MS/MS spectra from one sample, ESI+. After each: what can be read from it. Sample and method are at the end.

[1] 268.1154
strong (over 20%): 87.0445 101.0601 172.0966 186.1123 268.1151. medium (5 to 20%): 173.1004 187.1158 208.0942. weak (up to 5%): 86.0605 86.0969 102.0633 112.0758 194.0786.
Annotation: Small ions: 172.0966 C8H14NO3+, 101.0601 C5H9O2+, 87.0445 C4H7O2+. Candidate ion formulas, none certain: C11H19NNaO5+ 0.20; C11H17F3NO3+ 0.09. tR 2.0 min.

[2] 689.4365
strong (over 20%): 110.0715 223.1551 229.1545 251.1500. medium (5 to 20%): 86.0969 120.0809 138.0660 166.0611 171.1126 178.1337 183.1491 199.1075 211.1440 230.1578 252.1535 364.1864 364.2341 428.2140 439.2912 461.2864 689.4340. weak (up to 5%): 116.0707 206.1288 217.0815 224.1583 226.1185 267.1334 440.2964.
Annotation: Tentatively CC(C)CC(NC(=O)C1CCCN1C(=O)C(CC(C)C)NC(=O)C1CCCN1C(=O)C(CC(C)C)NC(=O)C(N)Cc1cnc[nH]1)C(=O)O or a related isomer (C34H56N8O7, [M+H]+). Confidence 0.51. tR 2.0 min.
Peaks: m/z 86.0969 C5H12N+; m/z 110.0715 C5H8N3+; m/z 120.0809 C8H10N+; m/z 138.0660 C6H8N3O+; m/z 166.0611 C7H8N3O2+; m/z 171.1126 C8H15N2O2+; m/z 178.1337 C10H16N3+; m/z 183.1491 C10H19N2O+; m/z 199.1075 C9H15N2O3+; m/z 211.1440 C11H19N2O2+; m/z 223.1551 C11H19N4O+; m/z 229.1545 C11H21N2O3+; m/z 251.1500 C12H19N4O2+; m/z 364.1864 C18H26N3O5+; m/z 428.2140 C18H30N5O7+; m/z 439.2912 C22H39N4O5+; m/z 461.2864 C23H37N6O4+; m/z 689.4340 C34H57N8O7+ precursor
Structure candidates for C34H56N8O7 [M+H]+, most likely first: CC(C)CC(NC(=O)C1CCCN1C(=O)C(CC(C)C)NC(=O)C1CCCN1C(=O)C(CC(C)C)NC(=O)C(N)Cc1cnc[nH]1)C(=O)O, p=0.31; CC(C)CC(N)C(=O)NC(Cc1cnc[nH]1)C(=O)NC(CC(C)C)C(=O)N1CCCC1C(=O)NC(CC(C)C)C(=O)N1CCCC1C(=O)O, p=0.04; none of these, p=0.65

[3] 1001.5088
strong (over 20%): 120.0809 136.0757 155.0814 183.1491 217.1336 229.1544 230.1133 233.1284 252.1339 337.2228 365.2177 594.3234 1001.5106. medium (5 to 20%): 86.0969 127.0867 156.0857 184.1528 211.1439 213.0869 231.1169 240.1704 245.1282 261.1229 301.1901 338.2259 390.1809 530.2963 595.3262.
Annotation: Tentatively CCC(C)C(NC(=O)C1CCCN1C(=O)CNC(=O)C1CCCN1C(=O)C(Cc1ccccc1)NC(=O)C1CCCN1C(=O)C(N)Cc1ccc(O)cc1)C(=O)N1CCCC1C(=O)NC(CC(N)=O)C(=O)O or a related isomer (C50H68N10O12, [M+H]+). Confidence 0.52. tR 2.0 min.
Peaks: m/z 86.0969 C5H12N+; m/z 120.0809 C8H10N+; m/z 127.0867 C6H11N2O+; m/z 136.0757 C8H10NO+; m/z 155.0814 C7H11N2O2+; m/z 183.1491 C10H19N2O+; m/z 211.1439 C11H19N2O2+; m/z 213.0869 C9H13N2O4+; m/z 217.1336 C13H17N2O+; m/z 229.1544 C11H21N2O3+; m/z 230.1133 C9H16N3O4+; m/z 233.1284 C13H17N2O2+; m/z 240.1704 C12H22N3O2+; m/z 245.1282 C14H17N2O2+; m/z 252.1339 C12H18N3O3+; m/z 261.1229 C14H17N2O3+; m/z 390.1809 C23H24N3O3+; m/z 1001.5106 C50H69N10O12+ precursor
Structure candidates for C50H68N10O12 [M+H]+, most likely first: CCC(C)C(NC(=O)C1CCCN1C(=O)CNC(=O)C1CCCN1C(=O)C(Cc1ccccc1)NC(=O)C1CCCN1C(=O)C(N)Cc1ccc(O)cc1)C(=O)N1CCCC1C(=O)NC(CC(N)=O)C(=O)O, p=0.39; none of these, p=0.61

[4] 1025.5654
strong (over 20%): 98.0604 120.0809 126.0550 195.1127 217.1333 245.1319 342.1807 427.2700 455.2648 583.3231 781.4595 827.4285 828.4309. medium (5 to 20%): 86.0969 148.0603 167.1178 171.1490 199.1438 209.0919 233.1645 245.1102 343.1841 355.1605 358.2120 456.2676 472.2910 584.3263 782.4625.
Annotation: Best ion formula, uncertain: C50H77N10O13+. Confidence 0.53. tR 2.1 min.
Peaks: m/z 86.0969 C5H12N+; m/z 98.0604 C5H8NO+; m/z 120.0809 C8H10N+; m/z 126.0550 C6H8NO2+; m/z 148.0603 C5H10NO4+; m/z 167.1178 C9H15N2O+; m/z 171.1490 C9H19N2O+; m/z 195.1127 C10H15N2O2+; m/z 199.1438 C10H19N2O2+; m/z 209.0919 C10H13N2O3+; m/z 217.1333 C13H17N2O+; m/z 233.1645 C14H21N2O+; m/z 342.1807 C19H24N3O3+; m/z 358.2120 C20H28N3O3+

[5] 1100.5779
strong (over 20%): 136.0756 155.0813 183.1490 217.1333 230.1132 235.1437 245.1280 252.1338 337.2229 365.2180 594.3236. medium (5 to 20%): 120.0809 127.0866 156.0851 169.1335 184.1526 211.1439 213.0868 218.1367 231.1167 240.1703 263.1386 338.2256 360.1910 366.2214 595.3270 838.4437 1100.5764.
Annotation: Tentatively CCC(C)C(NC(=O)C1CCCN1C(=O)CNC(=O)C1CCCN1C(=O)C(Cc1ccccc1)NC(=O)C1CCCN1C(=O)C(Cc1ccc(O)cc1)NC(=O)C(N)C(C)C)C(=O)N1CCCC1C(=O)NC(CC(N)=O)C(=O)O or a related isomer (C55H77N11O13, [M+H]+). Class: Carboxylic acids and derivatives. Confidence 0.51. tR 2.1 min.
Peaks: m/z 120.0809 C8H10N+; m/z 127.0866 C6H11N2O+; m/z 136.0756 C8H10NO+; m/z 155.0813 C7H11N2O2+; m/z 169.1335 C9H17N2O+; m/z 183.1490 C10H19N2O+; m/z 211.1439 C11H19N2O2+; m/z 213.0868 C9H13N2O4+; m/z 217.1333 C13H17N2O+; m/z 230.1132 C9H16N3O4+; m/z 235.1437 C13H19N2O2+; m/z 240.1703 C12H22N3O2+; m/z 245.1280 C14H17N2O2+; m/z 252.1338 C12H18N3O3+; m/z 263.1386 C14H19N2O3+; m/z 360.1910 C19H26N3O4+; m/z 1100.5764 C55H78N11O13+ precursor
Structure candidates for C55H77N11O13 [M+H]+, most likely first: CCC(C)C(NC(=O)C1CCCN1C(=O)CNC(=O)C1CCCN1C(=O)C(Cc1ccccc1)NC(=O)C1CCCN1C(=O)C(Cc1ccc(O)cc1)NC(=O)C(N)C(C)C)C(=O)N1CCCC1C(=O)NC(CC(N)=O)C(=O)O, p=0.20; none of these, p=0.80

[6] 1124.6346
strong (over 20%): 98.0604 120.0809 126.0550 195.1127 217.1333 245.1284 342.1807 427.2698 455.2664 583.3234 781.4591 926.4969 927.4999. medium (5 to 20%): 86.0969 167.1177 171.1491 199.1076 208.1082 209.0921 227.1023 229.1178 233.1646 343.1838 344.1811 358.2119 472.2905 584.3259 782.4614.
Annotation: Small ions: 171.1491 C9H19N2O+, 167.1177 C9H15N2O+, 126.0550 C6H8NO2+, 120.0809 C8H10N+, 98.0604 C5H8NO+, 86.0969 C5H12N+. Possible markers: 120.0809 (phenylalanine immonium). tR 2.2 min.

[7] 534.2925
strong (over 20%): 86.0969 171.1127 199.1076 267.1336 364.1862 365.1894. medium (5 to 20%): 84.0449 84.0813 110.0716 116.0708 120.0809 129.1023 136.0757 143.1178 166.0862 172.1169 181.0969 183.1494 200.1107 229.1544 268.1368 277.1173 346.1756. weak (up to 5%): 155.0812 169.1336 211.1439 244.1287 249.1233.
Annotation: Best ion formula, uncertain: C26H40N5O7+. Confidence 0.66. tR 2.0 min.
Peaks: m/z 84.0449 C4H6NO+; m/z 84.0813 C5H10N+; m/z 86.0969 C5H12N+; m/z 110.0716 C5H8N3+; m/z 116.0708 C5H10NO2+; m/z 120.0809 C8H10N+; m/z 129.1023 C6H13N2O+; m/z 136.0757 C8H10NO+; m/z 143.1178 C7H15N2O+; m/z 155.0812 C7H11N2O2+; m/z 166.0862 C9H12NO2+; m/z 169.1336 C9H17N2O+; m/z 171.1127 C8H15N2O2+; m/z 181.0969 C9H13N2O2+; m/z 183.1494 C10H19N2O+; m/z 199.1076 C9H15N2O3+; m/z 211.1439 C11H19N2O2+; m/z 229.1544 C11H21N2O3+; m/z 244.1287 C10H18N3O4+; m/z 249.1233 C13H17N2O3+; m/z 267.1336 C13H19N2O4+; m/z 346.1756 C18H24N3O4+; m/z 364.1862 C18H26N3O5+
Structure candidates for C26H39N5O7 [M+H]+, most likely first: CC(C)CC(N)C(=O)NCC(=O)N1CCCC1C(=O)NC(C(=O)NC(Cc1ccccc1)C(=O)O)C(C)O (in silico), p=0.11; CC(N)C(=O)NC(C(=O)N1CCCC1C(=O)NC(C)(C)C(=O)NC(Cc1ccc(O)cc1)C(=O)O)C(C)C, p=0.05; none of these, p=0.84

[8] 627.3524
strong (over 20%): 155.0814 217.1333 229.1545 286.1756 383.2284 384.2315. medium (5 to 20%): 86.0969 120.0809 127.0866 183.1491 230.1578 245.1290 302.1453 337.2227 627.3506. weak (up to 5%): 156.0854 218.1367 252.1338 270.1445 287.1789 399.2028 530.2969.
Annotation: [M+H]+ of C32H46N6O7; probably Isoleucine, L-prolyl-phenylalanyl-prolylglycyl-prolyl-, CCC(C)C(NC(=O)C1CCCN1C(=O)CNC(=O)C1CCCN1C(=O)C(Cc1ccccc1)NC(=O)C1CCCN1)C(=O)O or a near isomer. Class: Polypeptides. Confidence 0.71. tR 2.0 min.
Peaks: m/z 86.0969 C5H12N+; m/z 120.0809 C8H10N+; m/z 127.0866 C6H11N2O+; m/z 155.0814 C7H11N2O2+; m/z 183.1491 C10H19N2O+; m/z 217.1333 C13H17N2O+; m/z 229.1545 C11H21N2O3+; m/z 245.1290 C14H17N2O2+; m/z 252.1338 C12H18N3O3+; m/z 270.1445 C12H20N3O4+; m/z 286.1756 C13H24N3O4+; m/z 302.1453 C11H20N5O5+; m/z 383.2284 C18H31N4O5+; m/z 627.3506 C32H47N6O7+ precursor
Structure candidates for C32H46N6O7 [M+H]+, most likely first: Isoleucine, L-prolyl-phenylalanyl-prolylglycyl-prolyl-, CCC(C)C(NC(=O)C1CCCN1C(=O)CNC(=O)C1CCCN1C(=O)C(Cc1ccccc1)NC(=O)C1CCCN1)C(=O)O, p=0.71; CC(C)CC(NC(=O)C1CCCN1C(=O)CNC(=O)C1CCCN1C(=O)C(Cc1ccccc1)NC(=O)C1CCCN1)C(=O)O (in silico), p=0.03; none of these, p=0.26

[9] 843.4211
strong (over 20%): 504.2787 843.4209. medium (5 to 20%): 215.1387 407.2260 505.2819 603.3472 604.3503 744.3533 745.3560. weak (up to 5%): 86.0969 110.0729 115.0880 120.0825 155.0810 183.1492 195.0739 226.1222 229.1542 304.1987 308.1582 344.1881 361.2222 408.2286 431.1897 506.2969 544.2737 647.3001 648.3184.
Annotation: Best ion formula, uncertain: C38H60N8NaO12+. Confidence 0.58. tR 2.0 min.
Peaks: m/z 86.0969 C5H12N+; m/z 155.0810 C7H11N2O2+; m/z 183.1492 C10H19N2O+; m/z 215.1387 C10H19N2O3+; m/z 226.1222 C15H16NO+; m/z 229.1542 C11H21N2O3+; m/z 308.1582 C13H23N3NaO4+; m/z 744.3533 C33H51N7NaO11+; m/z 843.4209 C38H60N8NaO12+ precursor
Structure candidates for C38H60N8O12 [M+Na]+, most likely first: CC(C)CC(NC(=O)C(NC(=O)C1CCCN1C(=O)C(CCC(=O)O)NC(=O)C1CCC(=O)N1)C(C)C)C(=O)NCC(=O)N1CCCC1C(=O)NC(C(=O)O)C(C)C (in silico), p=0.10; none of these, p=0.90

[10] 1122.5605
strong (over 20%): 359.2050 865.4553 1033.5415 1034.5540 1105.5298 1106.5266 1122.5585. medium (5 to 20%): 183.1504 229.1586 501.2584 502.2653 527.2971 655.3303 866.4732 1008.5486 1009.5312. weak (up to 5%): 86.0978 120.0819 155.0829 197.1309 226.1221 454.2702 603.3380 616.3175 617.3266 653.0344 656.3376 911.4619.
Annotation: Ion C55H77N11NaO13+, likely [M+Na]+ of C55H77N11O13; structure open. Class: Carboxylic acids and derivatives. Another ion of the same compound would help confirm this. Confidence 0.90. tR 2.1 min.
Peaks: m/z 226.1221 C15H16NO+; m/z 229.1586 C16H21O+; m/z 1033.5415 C54H71N11O10+•; m/z 1105.5298 C55H74N10NaO13+; m/z 1106.5266 C54H73N11NaO13+; m/z 1122.5585 C55H77N11NaO13+ precursor

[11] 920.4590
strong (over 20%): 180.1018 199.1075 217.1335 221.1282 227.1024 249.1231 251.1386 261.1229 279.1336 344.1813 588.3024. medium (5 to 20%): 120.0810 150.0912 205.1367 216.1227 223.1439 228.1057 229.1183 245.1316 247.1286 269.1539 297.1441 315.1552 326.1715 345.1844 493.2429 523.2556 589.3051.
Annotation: Small ions: 150.0912 C9H12NO+, 120.0810 C8H10N+. tR 2.0 min.

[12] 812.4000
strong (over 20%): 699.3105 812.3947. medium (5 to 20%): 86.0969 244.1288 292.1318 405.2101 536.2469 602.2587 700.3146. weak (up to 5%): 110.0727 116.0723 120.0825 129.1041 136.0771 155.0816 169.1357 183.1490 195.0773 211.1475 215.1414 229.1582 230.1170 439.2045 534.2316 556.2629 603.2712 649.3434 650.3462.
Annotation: Small ions: 155.0816 C7H11N2O2+, 86.0969 C5H12N+. Possible markers: 86.0969 (leucine or isoleucine immonium). tR 2.1 min.

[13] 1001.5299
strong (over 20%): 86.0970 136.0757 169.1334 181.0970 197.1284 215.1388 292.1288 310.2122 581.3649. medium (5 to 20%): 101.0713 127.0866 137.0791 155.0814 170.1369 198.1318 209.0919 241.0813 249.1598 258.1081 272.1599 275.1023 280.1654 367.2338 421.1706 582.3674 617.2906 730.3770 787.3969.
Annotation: [M+H]+ of C47H72N10O14; probably CC(C)CC(NC(=O)C(NC(=O)C1CCCN1C(=O)C(CCC(=O)O)NC(=O)C(CCC(N)=O)NC(=O)C(N)Cc1ccc(O)cc1)C(C)C)C(=O)NCC(=O)N1CCCC1C(=O)NC(C(=O)O)C(C)C or a near isomer. Class: Carboxylic acids and derivatives. Confidence 0.70. tR 2.0 min.
Peaks: m/z 86.0970 C5H12N+; m/z 101.0713 C4H9N2O+; m/z 127.0866 C6H11N2O+; m/z 136.0757 C8H10NO+; m/z 155.0814 C7H11N2O2+; m/z 169.1334 C9H17N2O+; m/z 181.0970 C9H13N2O2+; m/z 197.1284 C10H17N2O2+; m/z 209.0919 C10H13N2O3+; m/z 215.1388 C10H19N2O3+; m/z 241.0813 C10H13N2O5+; m/z 249.1598 C14H21N2O2+; m/z 258.1081 C10H16N3O5+; m/z 272.1599 C12H22N3O4+; m/z 275.1023 C14H15N2O4+; m/z 280.1654 C14H22N3O3+; m/z 292.1288 C14H18N3O4+; m/z 310.2122 C16H28N3O3+
Structure candidates for C47H72N10O14 [M+H]+, most likely first: CC(C)CC(NC(=O)C(NC(=O)C1CCCN1C(=O)C(CCC(=O)O)NC(=O)C(CCC(N)=O)NC(=O)C(N)Cc1ccc(O)cc1)C(C)C)C(=O)NCC(=O)N1CCCC1C(=O)NC(C(=O)O)C(C)C, p=0.70; none of these, p=0.30

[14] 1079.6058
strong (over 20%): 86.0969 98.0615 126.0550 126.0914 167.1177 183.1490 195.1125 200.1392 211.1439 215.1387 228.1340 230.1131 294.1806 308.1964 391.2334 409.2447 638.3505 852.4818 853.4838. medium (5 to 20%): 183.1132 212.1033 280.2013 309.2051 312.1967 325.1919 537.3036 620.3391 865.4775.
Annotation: Tentatively CCC(C)C(NC(=O)C(N)CC(N)=O)C(=O)N1CCCC1C(=O)N1CCCC1C(=O)NC(CC(C)C)C(=O)NC(C(=O)NC(CCC(N)=O)C(=O)NC(C(=O)N1CCCC1C(=O)NC(C(=O)O)C(C)C)C(C)O)C(C)O or a related isomer (C49H82N12O15, [M+H]+). Confidence 0.51. tR 1.9 min.
Peaks: m/z 86.0969 C5H12N+; m/z 126.0550 C6H8NO2+; m/z 126.0914 C7H12NO+; m/z 167.1177 C9H15N2O+; m/z 183.1132 C9H15N2O2+; m/z 183.1490 C10H19N2O+; m/z 195.1125 C10H15N2O2+; m/z 200.1392 C9H18N3O2+; m/z 211.1439 C11H19N2O2+; m/z 212.1033 C9H14N3O3+; m/z 215.1387 C10H19N2O3+; m/z 228.1340 C10H18N3O3+; m/z 230.1131 C9H16N3O4+; m/z 280.2013 C15H26N3O2+; m/z 294.1806 C15H24N3O3+; m/z 308.1964 C16H26N3O3+; m/z 312.1967 C20H26NO2+; m/z 325.1919 C20H25N2O2+; m/z 852.4818 C39H66N9O12+
Structure candidates for C49H82N12O15 [M+H]+, most likely first: CCC(C)C(NC(=O)C(N)CC(N)=O)C(=O)N1CCCC1C(=O)N1CCCC1C(=O)NC(CC(C)C)C(=O)NC(C(=O)NC(CCC(N)=O)C(=O)NC(C(=O)N1CCCC1C(=O)NC(C(=O)O)C(C)C)C(C)O)C(C)O, p=0.29; none of these, p=0.71

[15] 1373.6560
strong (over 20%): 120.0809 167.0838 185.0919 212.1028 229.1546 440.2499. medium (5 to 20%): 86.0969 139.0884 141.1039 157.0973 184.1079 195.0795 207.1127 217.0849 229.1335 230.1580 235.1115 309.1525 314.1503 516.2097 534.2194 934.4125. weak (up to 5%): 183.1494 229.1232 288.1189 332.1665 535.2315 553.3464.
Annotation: Small ions: 157.0973 C7H13N2O2+, 120.0809 C8H10N+, 86.0969 C5H12N+. Possible markers: 120.0809 (phenylalanine immonium). tR 2.1 min.

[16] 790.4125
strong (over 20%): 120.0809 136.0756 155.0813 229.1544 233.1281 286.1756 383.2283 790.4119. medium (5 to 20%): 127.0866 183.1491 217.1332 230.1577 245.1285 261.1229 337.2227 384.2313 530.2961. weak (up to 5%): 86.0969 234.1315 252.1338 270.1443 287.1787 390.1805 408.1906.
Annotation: [M+H]+ of C41H55N7O9; probably CCC(C)C(NC(=O)C1CCCN1C(=O)CNC(=O)C1CCCN1C(=O)C(Cc1ccccc1)NC(=O)C1CCCN1C(=O)C(N)Cc1ccc(O)cc1)C(=O)O or a near isomer. Confidence 0.73. tR 2.1 min.
Peaks: m/z 120.0809 C8H10N+; m/z 127.0866 C6H11N2O+; m/z 136.0756 C8H10NO+; m/z 155.0813 C7H11N2O2+; m/z 183.1491 C10H19N2O+; m/z 217.1332 C13H17N2O+; m/z 229.1544 C11H21N2O3+; m/z 233.1281 C13H17N2O2+; m/z 245.1285 C14H17N2O2+; m/z 252.1338 C12H18N3O3+; m/z 261.1229 C14H17N2O3+; m/z 270.1443 C12H20N3O4+; m/z 286.1756 C13H24N3O4+; m/z 390.1805 C23H24N3O3+; m/z 530.2961 C27H40N5O6+; m/z 790.4119 C41H56N7O9+ precursor
Structure candidates for C41H55N7O9 [M+H]+, most likely first: CCC(C)C(NC(=O)C1CCCN1C(=O)CNC(=O)C1CCCN1C(=O)C(Cc1ccccc1)NC(=O)C1CCCN1C(=O)C(N)Cc1ccc(O)cc1)C(=O)O, p=0.73; none of these, p=0.27

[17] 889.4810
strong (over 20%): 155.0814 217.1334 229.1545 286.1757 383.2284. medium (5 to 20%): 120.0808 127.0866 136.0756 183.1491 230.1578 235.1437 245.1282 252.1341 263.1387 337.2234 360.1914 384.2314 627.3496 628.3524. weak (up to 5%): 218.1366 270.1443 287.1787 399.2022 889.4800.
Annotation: Tentatively CCC(C)C(NC(=O)C1CCCN1C(=O)CNC(=O)C1CCCN1C(=O)C(Cc1ccccc1)NC(=O)C1CCCN1C(=O)C(Cc1ccc(O)cc1)NC(=O)C(N)C(C)C)C(=O)O or a related isomer (C46H64N8O10, [M+H]+). Confidence 0.51. tR 2.2 min.
Peaks: m/z 120.0808 C8H10N+; m/z 127.0866 C6H11N2O+; m/z 136.0756 C8H10NO+; m/z 155.0814 C7H11N2O2+; m/z 183.1491 C10H19N2O+; m/z 217.1334 C13H17N2O+; m/z 229.1545 C11H21N2O3+; m/z 235.1437 C13H19N2O2+; m/z 245.1282 C14H17N2O2+; m/z 252.1341 C12H18N3O3+; m/z 263.1387 C14H19N2O3+; m/z 270.1443 C12H20N3O4+; m/z 286.1757 C13H24N3O4+; m/z 337.2234 C17H29N4O3+; m/z 360.1914 C19H26N3O4+; m/z 627.3496 C32H47N6O7+; m/z 889.4800 C46H65N8O10+ precursor
Structure candidates for C46H64N8O10 [M+H]+, most likely first: CCC(C)C(NC(=O)C1CCCN1C(=O)CNC(=O)C1CCCN1C(=O)C(Cc1ccccc1)NC(=O)C1CCCN1C(=O)C(Cc1ccc(O)cc1)NC(=O)C(N)C(C)C)C(=O)O, p=0.38; none of these, p=0.62

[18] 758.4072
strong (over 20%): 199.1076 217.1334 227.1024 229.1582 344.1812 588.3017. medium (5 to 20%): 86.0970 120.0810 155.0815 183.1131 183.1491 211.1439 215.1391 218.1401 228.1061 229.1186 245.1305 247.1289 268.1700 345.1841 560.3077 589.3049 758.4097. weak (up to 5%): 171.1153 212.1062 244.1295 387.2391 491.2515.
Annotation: Ion C37H56N7O10+, likely [M+H]+ of C37H55N7O10; structure open. Class: Carboxylic acids and derivatives. Confidence 0.84. tR 2.1 min.
Peaks: m/z 86.0970 C5H12N+; m/z 120.0810 C8H10N+; m/z 155.0815 C7H11N2O2+; m/z 183.1131 C9H15N2O2+; m/z 183.1491 C10H19N2O+; m/z 199.1076 C9H15N2O3+; m/z 211.1439 C11H19N2O2+; m/z 212.1062 C14H14NO+; m/z 215.1391 C10H19N2O3+; m/z 217.1334 C13H17N2O+; m/z 218.1401 C11H16N5+; m/z 227.1024 C10H15N2O4+; m/z 229.1186 C10H17N2O4+; m/z 229.1582 C16H21O+; m/z 244.1295 C10H18N3O4+; m/z 247.1289 C10H19N2O5+; m/z 268.1700 C18H22NO+; m/z 344.1812 C15H26N3O6+; m/z 560.3077 C28H42N5O7+; m/z 588.3017 C29H42N5O8+; m/z 758.4097 C37H56N7O10+ precursor
Structure candidates for C37H55N7O10 [M+H]+, most likely first: CC(NC(=O)C(N)C(C)C)C(=O)N1CCCC1C(=O)NC(Cc1ccccc1)C(=O)N1CCCC1C(=O)NC(CCC(=O)O)C(=O)NC(C(=O)O)C(C)C (in silico), p=0.22; none of these, p=0.78

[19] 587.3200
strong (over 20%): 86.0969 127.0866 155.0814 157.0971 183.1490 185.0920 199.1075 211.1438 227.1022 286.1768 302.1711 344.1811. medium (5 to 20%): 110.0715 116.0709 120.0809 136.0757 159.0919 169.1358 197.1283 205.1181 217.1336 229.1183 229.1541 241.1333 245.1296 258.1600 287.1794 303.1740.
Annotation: Small ions: 159.0919 C10H11N2+, 157.0971 C7H13N2O2+, 155.0814 C7H11N2O2+, 136.0757 C8H10NO+, 127.0866 C6H11N2O+, 120.0809 C8H10N+, 116.0709 C5H10NO2+, 110.0715 C5H8N3+, 86.0969 C5H12N+. Possible markers: 120.0809 (phenylalanine immonium), 86.0969 (leucine or isoleucine immonium). tR 1.9 min.

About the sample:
Mass spectrometer: Q-Exactive
Preparation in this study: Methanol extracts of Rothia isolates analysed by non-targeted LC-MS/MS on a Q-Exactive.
Sample metadata: extract: methanol; run type: medium control
Dataset: Rothia Isolates
MassIVE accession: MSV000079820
